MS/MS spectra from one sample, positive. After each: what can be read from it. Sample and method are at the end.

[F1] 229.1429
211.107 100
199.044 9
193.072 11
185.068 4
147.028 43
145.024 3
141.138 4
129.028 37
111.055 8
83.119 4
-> Tentative composition C12H21O4+. This scan alone may not settle the call. Much of the strong signal is not assigned to this ion. RT 504 s.

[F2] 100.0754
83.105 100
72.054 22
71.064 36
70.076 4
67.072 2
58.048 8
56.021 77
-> Tentative composition C5H10NO+. This scan alone may not settle the call. Much of the strong signal is not assigned to this ion. RT 511 s.

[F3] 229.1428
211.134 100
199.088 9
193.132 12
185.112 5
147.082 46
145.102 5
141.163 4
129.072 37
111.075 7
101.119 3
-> Tentative composition C12H21O4+. This scan alone may not settle the call. Confidence 0.84. RT 506 s.
Peak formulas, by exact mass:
- 211.134 = C12H19O3+ loss of H2O
- 145.102 = C11H13+ loss of CH8O4

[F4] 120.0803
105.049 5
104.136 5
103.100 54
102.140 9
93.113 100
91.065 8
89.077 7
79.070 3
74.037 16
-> Tentative composition C8H10N+. This scan alone may not settle the call. Much of the strong signal is not assigned to this ion. RT 498 s.

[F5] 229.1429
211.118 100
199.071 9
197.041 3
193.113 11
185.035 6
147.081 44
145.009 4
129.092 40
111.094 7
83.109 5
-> Tentative composition C12H21O4+. This scan alone may not settle the call. Much of the strong signal is not assigned to this ion. RT 508 s.

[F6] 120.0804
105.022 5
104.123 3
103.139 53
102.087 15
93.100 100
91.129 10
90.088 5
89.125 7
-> Tentative composition C8H10N+. This scan alone may not settle the call. Much of the strong signal is not assigned to this ion. RT 500 s.

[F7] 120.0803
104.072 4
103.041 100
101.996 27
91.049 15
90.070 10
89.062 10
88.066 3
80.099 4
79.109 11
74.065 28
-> Tentative composition C8H10N+. This scan alone may not settle the call. RT 499 s.

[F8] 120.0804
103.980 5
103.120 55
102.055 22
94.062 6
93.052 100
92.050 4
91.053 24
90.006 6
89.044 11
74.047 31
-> Tentative composition C8H10N+. This scan alone may not settle the call. Much of the strong signal is not assigned to this ion. RT 505 s.

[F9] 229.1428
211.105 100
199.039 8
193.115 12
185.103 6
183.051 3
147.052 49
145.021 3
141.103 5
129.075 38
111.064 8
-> The ion is C12H21O4+. This scan alone may not settle the call. Much of the strong signal is not assigned to this ion. RT 507 s.

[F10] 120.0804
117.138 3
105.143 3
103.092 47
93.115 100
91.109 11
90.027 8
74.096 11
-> Tentative composition C8H10N+. This scan alone may not settle the call. Much of the strong signal is not assigned to this ion. RT 495 s.

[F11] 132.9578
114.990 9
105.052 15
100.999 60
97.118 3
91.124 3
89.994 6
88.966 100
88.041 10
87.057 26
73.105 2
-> Reads as inorganic or metal-containing ion. This scan alone may not settle the call. Confidence 0.72. RT 512 s.

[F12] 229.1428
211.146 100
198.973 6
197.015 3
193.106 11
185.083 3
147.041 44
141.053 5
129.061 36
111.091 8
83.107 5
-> Tentative composition C12H21O4+. This scan alone may not settle the call. Much of the strong signal is not assigned to this ion. RT 497 s.

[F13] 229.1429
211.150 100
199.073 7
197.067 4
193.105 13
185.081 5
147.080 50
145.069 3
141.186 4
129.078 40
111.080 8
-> Tentative composition C12H21O4+. This scan alone may not settle the call. Much of the strong signal is not assigned to this ion. RT 502 s.

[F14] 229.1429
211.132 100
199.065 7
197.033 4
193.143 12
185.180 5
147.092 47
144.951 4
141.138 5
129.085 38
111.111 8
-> Tentative composition C12H21O4+. This scan alone may not settle the call. Confidence 0.73. RT 501 s.
Peak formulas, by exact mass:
- 211.132 = C12H19O3+ loss of H2O

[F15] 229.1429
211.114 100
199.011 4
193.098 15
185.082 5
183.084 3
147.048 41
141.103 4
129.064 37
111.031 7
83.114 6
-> Tentative composition C12H21O4+. This scan alone may not settle the call. Much of the strong signal is not assigned to this ion. RT 496 s.

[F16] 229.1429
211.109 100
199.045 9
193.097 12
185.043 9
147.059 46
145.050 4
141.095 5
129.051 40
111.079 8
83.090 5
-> Tentative composition C12H21O4+. This scan alone may not settle the call. Much of the strong signal is not assigned to this ion. RT 509 s.

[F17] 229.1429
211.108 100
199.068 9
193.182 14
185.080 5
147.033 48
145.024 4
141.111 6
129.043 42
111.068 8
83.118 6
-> Tentative composition C12H21O4+. This scan alone may not settle the call. Much of the strong signal is not assigned to this ion. RT 505 s.

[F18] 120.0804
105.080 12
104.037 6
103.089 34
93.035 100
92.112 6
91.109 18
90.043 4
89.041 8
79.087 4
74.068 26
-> Tentative composition C8H10N+. This scan alone may not settle the call. Much of the strong signal is not assigned to this ion. RT 506 s.

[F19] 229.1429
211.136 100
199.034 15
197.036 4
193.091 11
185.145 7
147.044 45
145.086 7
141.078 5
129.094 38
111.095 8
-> Tentative composition C12H21O4+. This scan alone may not settle the call. Much of the strong signal is not assigned to this ion. RT 512 s.

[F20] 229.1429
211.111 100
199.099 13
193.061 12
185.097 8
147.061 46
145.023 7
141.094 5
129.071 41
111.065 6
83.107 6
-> Tentative composition C12H21O4+. This scan alone may not settle the call. Much of the strong signal is not assigned to this ion. RT 511 s.

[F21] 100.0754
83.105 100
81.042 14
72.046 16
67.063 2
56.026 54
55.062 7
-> Tentative composition C5H10NO+. Much of the strong signal is not assigned to this ion. RT 513 s.

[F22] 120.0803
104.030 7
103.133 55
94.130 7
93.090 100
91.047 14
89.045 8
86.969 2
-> Tentative composition C8H10N+. This scan alone may not settle the call. Much of the strong signal is not assigned to this ion. RT 496 s.

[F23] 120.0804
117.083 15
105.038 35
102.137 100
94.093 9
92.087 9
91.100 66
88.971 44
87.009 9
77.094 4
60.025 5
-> Tentative composition C8H10N+. This scan alone may not settle the call. Much of the strong signal is not assigned to this ion. RT 497 s.

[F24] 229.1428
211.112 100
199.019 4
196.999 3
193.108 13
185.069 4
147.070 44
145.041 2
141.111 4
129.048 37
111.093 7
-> The ion is C12H21O4+. This scan alone may not settle the call. Much of the strong signal is not assigned to this ion. RT 499 s.

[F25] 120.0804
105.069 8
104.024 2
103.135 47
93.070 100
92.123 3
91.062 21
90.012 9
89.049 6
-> Tentative composition C8H10N+. This scan alone may not settle the call. Confidence 0.72. RT 504 s.
Peak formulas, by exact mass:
- 93.070 = C7H9+ loss of HCN

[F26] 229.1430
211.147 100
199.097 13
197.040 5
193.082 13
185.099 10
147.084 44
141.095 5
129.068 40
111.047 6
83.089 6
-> Tentative composition C12H21O4+. This scan alone may not settle the call. Much of the strong signal is not assigned to this ion. RT 510 s.

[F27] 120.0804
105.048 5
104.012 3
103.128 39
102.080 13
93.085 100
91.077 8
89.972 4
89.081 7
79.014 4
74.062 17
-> Tentative composition C8H10N+. This scan alone may not settle the call. Much of the strong signal is not assigned to this ion. RT 503 s.

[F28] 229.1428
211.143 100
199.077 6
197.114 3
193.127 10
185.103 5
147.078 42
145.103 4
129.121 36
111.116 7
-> Tentative composition C12H21O4+. This scan alone may not settle the call. Much of the strong signal is not assigned to this ion. RT 503 s.

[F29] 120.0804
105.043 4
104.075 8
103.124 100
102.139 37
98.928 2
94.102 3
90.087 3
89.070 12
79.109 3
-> Tentative composition C8H10N+. This scan alone may not settle the call. Much of the strong signal is not assigned to this ion. RT 502 s.

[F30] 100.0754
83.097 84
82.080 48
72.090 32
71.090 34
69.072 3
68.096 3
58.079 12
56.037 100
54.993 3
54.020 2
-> Tentative composition C5H10NO+. This scan alone may not settle the call. Much of the strong signal is not assigned to this ion. RT 509 s.

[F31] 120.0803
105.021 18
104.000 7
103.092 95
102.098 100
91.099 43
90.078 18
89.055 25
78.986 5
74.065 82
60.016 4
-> Tentative composition C8H10N+. This scan alone may not settle the call. Much of the strong signal is not assigned to this ion. RT 507 s.

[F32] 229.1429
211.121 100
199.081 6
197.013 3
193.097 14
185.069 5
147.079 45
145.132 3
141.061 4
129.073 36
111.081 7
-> The ion is C12H21O4+. This scan alone may not settle the call. Much of the strong signal is not assigned to this ion. RT 498 s.

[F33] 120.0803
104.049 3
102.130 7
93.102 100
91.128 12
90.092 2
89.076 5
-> Tentative composition C8H10N+. This scan alone may not settle the call. Much of the strong signal is not assigned to this ion. RT 494 s.

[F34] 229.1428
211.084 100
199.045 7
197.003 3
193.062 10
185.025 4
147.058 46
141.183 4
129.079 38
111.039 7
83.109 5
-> Tentative composition C12H21O4+. This scan alone may not settle the call. Much of the strong signal is not assigned to this ion. RT 500 s.

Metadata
Organism or sample type: Homo sapiens
Instrument: LTQ Orbitrap Velos (Thermo Scientific)
Preparation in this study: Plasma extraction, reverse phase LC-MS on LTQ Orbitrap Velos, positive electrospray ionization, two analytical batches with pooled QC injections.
Run details: material: maternal plasma
Data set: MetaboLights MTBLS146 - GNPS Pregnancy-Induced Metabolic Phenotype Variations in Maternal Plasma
